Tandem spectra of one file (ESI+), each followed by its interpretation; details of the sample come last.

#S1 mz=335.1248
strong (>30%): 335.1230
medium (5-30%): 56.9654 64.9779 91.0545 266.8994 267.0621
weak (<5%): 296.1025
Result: Mass differences fit C5H8 to 267.0621. Fragments with one fitting formula: 91.0545 C7H7+. Commonly read as 91.0545 (benzyl or tropylium), though other structures fit. Retention time: 67.9 min.

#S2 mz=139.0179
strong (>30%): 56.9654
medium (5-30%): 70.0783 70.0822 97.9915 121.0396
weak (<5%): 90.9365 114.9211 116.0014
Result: Likely calcium adduct ion: CaC4H7N2O+. Estimated probability 0.92. Retention time: 67.9 min.

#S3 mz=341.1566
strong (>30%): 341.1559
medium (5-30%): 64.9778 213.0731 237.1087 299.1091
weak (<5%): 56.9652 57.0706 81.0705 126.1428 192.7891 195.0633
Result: Likely formula C15H26O7 ([M+Na]+, ion C15H26NaO7+). Retention time: 67.9 min.

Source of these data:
MS platform: Q Exactive Plus
Run type: blank
Study: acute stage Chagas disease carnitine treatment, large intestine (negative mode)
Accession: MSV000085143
